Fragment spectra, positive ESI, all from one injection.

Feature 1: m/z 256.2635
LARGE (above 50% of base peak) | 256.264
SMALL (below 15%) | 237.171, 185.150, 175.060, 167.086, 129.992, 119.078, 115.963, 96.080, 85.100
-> Best ion formula, uncertain: C16H34NO+. A better scan would help confirm this. Eluted at 7.7 min.

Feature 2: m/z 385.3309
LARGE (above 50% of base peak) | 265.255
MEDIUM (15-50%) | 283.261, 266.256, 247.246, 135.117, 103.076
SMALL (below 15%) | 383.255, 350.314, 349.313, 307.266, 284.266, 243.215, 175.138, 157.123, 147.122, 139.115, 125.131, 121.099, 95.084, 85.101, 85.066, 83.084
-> Ion formula C23H45O4+; adduct and structure open. A better scan would help confirm this. Eluted at 7.9 min.

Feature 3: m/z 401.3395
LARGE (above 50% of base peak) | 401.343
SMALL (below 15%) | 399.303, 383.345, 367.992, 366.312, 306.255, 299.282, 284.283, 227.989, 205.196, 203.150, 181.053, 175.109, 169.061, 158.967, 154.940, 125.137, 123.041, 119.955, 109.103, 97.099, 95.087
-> Best ion formula, uncertain: C27H45O2+. A better scan would help confirm this. Eluted at 8.0 min.

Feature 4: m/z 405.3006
LARGE (above 50% of base peak) | 181.050 [C9H9O4+], 163.039 [C9H7O3+]
SMALL (below 15%) | 405.300 [C25H41O4+ precursor], 182.052, 180.042, 164.045, 145.030, 135.045 [C8H7O2+], 117.033, 85.099
-> Tentatively hexadecyl 3-(3,4-dihydroxyphenyl)prop-2-enoate, CCCCCCCCCCCCCCCCOC(=O)C=Cc1ccc(O)c(O)c1 or a related isomer (C25H40O4, [M+H]+). Eluted at 8.1 min.
Ranked candidates for C25H40O4 [M+H]+: hexadecyl 3-(3,4-dihydroxyphenyl)prop-2-enoate, CCCCCCCCCCCCCCCCOC(=O)C=Cc1ccc(O)c(O)c1: 0.59; other: 0.41

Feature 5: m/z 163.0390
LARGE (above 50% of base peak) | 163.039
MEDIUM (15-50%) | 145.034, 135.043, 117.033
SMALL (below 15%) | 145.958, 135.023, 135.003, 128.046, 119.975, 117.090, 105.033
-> Ion C9H7O3+, likely [M+H]+ of C9H6O3; structure open. Eluted at 8.2 min.

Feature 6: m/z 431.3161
LARGE (above 50% of base peak) | 181.050 [C9H9O4+], 163.040 [C9H7O3+]
MEDIUM (15-50%) | 145.029 [C9H5O2+]
SMALL (below 15%) | 431.322, 429.324, 416.398, 413.331, 390.196, 309.223, 304.178, 301.090, 226.952, 182.046, 164.042, 163.090, 163.015, 146.032, 135.043, 97.099, 83.087, 82.075, 80.058
-> Tentatively CCCCCCCCC=CCCCCCCCCOC(=O)C=Cc1ccc(O)c(O)c1 or a related isomer (C27H42O4, [M+H]+). Eluted at 8.2 min.
Ranked candidates for C27H42O4 [M+H]+: CCCCCCCCC=CCCCCCCCCOC(=O)C=Cc1ccc(O)c(O)c1: 0.59; other: 0.41

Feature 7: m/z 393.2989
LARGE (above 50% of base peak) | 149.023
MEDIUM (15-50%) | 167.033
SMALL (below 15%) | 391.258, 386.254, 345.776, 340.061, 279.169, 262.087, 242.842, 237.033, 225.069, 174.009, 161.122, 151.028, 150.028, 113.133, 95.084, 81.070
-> Ion C22H42NaO4+, likely [M+Na]+ of C22H42O4; structure open. Eluted at 8.2 min.

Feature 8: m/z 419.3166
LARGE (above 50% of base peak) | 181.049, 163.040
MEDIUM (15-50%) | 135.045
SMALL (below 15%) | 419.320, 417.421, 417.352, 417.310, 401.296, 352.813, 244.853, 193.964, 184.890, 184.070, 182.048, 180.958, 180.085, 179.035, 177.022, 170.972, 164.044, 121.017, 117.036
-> Best ion formula, uncertain: C26H43O4+. A better scan would help confirm this. Eluted at 8.3 min.

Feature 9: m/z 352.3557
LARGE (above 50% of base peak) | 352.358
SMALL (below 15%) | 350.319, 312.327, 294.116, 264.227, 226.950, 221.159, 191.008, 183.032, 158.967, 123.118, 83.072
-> Best ion formula, uncertain: C23H46NO+. A better scan would help confirm this. Eluted at 8.4 min.

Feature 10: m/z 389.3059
LARGE (above 50% of base peak) | 165.055 [C9H9O3+], 147.045 [C9H7O2+]
SMALL (below 15%) | 389.305 [C25H41O3+ precursor], 387.192, 244.020, 167.071, 166.058, 165.095, 148.048, 119.049 [C8H7O+], 99.114, 85.099
-> Tentatively Hexadecyl 3-(4-hydroxyphenyl)prop-2-enoate, CCCCCCCCCCCCCCCCOC(=O)C=Cc1ccc(O)cc1 or a related isomer (C25H40O3, [M+H]+). Likely class: Cinnamic acids and derivatives. Eluted at 8.5 min.
Ranked candidates for C25H40O3 [M+H]+: Hexadecyl 3-(4-hydroxyphenyl)prop-2-enoate, CCCCCCCCCCCCCCCCOC(=O)C=Cc1ccc(O)cc1: 0.52; 3-(4-hexadecoxyphenyl)prop-2-enoic acid, CCCCCCCCCCCCCCCCOc1ccc(C=CC(=O)O)cc1: 0.10; other: 0.38

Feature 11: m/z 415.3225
LARGE (above 50% of base peak) | 165.054 [C9H9O3+], 147.045 [C9H7O2+]
SMALL (below 15%) | 195.067, 190.912, 177.054 [C10H9O3+], 167.061, 166.058, 149.133, 149.062, 148.049, 145.031, 141.170, 125.131 [C9H17+], 119.044, 111.116, 107.051, 105.858, 97.100, 90.975, 85.105, 83.081, 80.949
-> Best ion formula, uncertain: C27H43O3+. A better scan would help confirm this. Eluted at 8.5 min.

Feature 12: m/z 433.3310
LARGE (above 50% of base peak) | 181.050 [C9H9O4+], 163.039 [C9H7O3+]
SMALL (below 15%) | 433.331 [C27H45O4+ precursor], 182.053, 164.042, 145.026, 135.045 [C8H7O2+]
-> Ion C27H45O4+, likely [M+H]+ of C27H44O4; structure open. Eluted at 8.6 min.
Ranked candidates for C27H44O4 [M+H]+: octadecyl (E)-3-(3,4-dihydroxyphenyl)prop-2-enoate, CCCCCCCCCCCCCCCCCCOC(=O)C=Cc1ccc(O)c(O)c1: 0.48; other: 0.52

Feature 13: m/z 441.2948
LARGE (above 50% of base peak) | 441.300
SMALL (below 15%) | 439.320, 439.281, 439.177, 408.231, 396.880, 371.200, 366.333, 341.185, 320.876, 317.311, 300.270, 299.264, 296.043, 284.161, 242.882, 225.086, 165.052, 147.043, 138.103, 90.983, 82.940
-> Best ion formula, uncertain: C26H42NaO4+. This ion alone may not settle the call. Eluted at 8.6 min.

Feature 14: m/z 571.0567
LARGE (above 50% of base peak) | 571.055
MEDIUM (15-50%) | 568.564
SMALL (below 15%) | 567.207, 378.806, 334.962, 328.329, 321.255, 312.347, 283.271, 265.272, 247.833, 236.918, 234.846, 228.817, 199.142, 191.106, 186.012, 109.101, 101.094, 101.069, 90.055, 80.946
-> Low-mass fragments fit 109.101 C8H13+, 90.055 C3H8NO2+. Eluted at 8.7 min.

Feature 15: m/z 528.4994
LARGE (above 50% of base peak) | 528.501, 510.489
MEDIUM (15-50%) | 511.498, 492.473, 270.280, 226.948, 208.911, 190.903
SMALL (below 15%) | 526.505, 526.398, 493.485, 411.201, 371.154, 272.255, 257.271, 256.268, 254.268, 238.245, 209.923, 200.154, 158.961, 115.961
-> Ion formula C32H66NO4+; adduct and structure open. Eluted at 8.8 min.

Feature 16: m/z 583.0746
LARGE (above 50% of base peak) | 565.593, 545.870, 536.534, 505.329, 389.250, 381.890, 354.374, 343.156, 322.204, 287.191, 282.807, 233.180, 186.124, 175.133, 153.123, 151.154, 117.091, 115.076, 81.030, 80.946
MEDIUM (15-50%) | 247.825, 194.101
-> Likely inorganic or metal-containing ion. A better scan would help confirm this. Eluted at 8.8 min.

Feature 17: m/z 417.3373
LARGE (above 50% of base peak) | 165.054 [C9H9O3+]
MEDIUM (15-50%) | 147.044 [C9H7O2+]
SMALL (below 15%) | 417.331 [C27H45O3+ precursor], 166.060, 148.046, 147.022, 95.858, 80.946
-> Best ion formula, uncertain: C27H45O3+. A better scan would help confirm this. Eluted at 8.9 min.
Ranked candidates for C27H44O3 [M+H]+: 3-(4-octadecoxyphenyl)prop-2-enoic acid, CCCCCCCCCCCCCCCCCCOc1ccc(C=CC(=O)O)cc1: 0.11; Octadecyl cis-p-coumarate, CCCCCCCCCCCCCCCCCCOC(=O)C=Cc1ccc(O)cc1: 0.05; other: 0.84

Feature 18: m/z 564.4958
LARGE (above 50% of base peak) | 564.492 [C33H67NNaO4+ precursor], 310.312 [C20H40NO+], 282.281 [C18H36NO+]
MEDIUM (15-50%) | 327.339, 299.308, 283.285, 281.297
SMALL (below 15%) | 562.493, 561.405, 561.344, 488.366, 345.271, 311.309, 309.319, 300.311, 298.275 [C18H36NO2+], 282.228, 270.006, 218.166, 165.093, 145.103, 90.975
-> A weak lead: Cer 33:0;O3, C33H67NO4, [M+Na]+. This ion alone may not settle the call. Eluted at 9.0 min.

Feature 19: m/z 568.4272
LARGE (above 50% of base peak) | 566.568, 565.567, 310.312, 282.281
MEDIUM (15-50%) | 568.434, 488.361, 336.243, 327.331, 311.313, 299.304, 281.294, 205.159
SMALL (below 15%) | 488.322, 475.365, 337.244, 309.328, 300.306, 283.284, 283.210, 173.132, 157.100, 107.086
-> Low-mass fragments fit 173.132 C13H17+, 107.086 C8H11+. Eluted at 9.0 min.

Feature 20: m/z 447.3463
LARGE (above 50% of base peak) | 195.065 [C10H11O4+], 177.055 [C10H9O3+]
MEDIUM (15-50%) | 145.030
SMALL (below 15%) | 445.233, 378.804, 285.246, 229.216 [C14H29O2+], 196.057, 178.061, 165.164, 162.029, 150.064, 149.061, 133.027, 129.055, 128.954, 123.042, 120.966, 117.032, 109.102, 93.046, 85.101 [C6H13+]
-> Tentatively octadecyl (E)-3-(4-hydroxy-3-methoxyphenyl)prop-2-enoate, CCCCCCCCCCCCCCCCCCOC(=O)C=Cc1ccc(O)c(OC)c1 or a related isomer (C28H46O4, [M+H]+). Eluted at 9.0 min.
Ranked candidates for C28H46O4 [M+H]+: octadecyl (E)-3-(4-hydroxy-3-methoxyphenyl)prop-2-enoate, CCCCCCCCCCCCCCCCCCOC(=O)C=Cc1ccc(O)c(OC)c1: 0.52; COc1cc(C=CC(=O)OCCCCCCCCCCCCCCCC(C)C)ccc1O: 0.11; other: 0.37

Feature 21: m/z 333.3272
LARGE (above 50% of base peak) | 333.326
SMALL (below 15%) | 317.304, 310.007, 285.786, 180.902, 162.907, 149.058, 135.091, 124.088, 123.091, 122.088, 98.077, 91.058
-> Best ion formula, uncertain: C22H41N2+. Eluted at 9.1 min.

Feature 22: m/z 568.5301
LARGE (above 50% of base peak) | 550.523, 264.270 [C18H34N+]
MEDIUM (15-50%) | 551.528, 282.281, 265.277
SMALL (below 15%) | 566.445, 566.255, 565.559, 565.288, 532.499, 520.534, 430.920, 311.321, 310.307, 290.251, 282.167, 272.232, 267.270, 265.256, 143.089, 124.116, 79.052
-> Ion C35H70NO4+, likely [M+H]+ of C35H69NO4; structure open. A better scan would help confirm this. Eluted at 9.3 min.
Ranked candidates for C35H69NO4 [M+H]+: CCCCCCCCCCCCCC=CC(O)C(CO)NC(=O)CCCCCCCCCCCCCCCOC: 0.28; other: 0.72

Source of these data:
Species: Homo sapiens
MS platform: impact
Study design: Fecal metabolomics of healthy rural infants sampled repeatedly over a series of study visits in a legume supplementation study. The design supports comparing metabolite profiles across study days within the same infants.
Extract: ethanol-water (9:1)
Clinical group: healthy
Material: feces
Time: day 18
Method: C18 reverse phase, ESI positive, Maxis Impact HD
Dataset: Malawi Legume Study
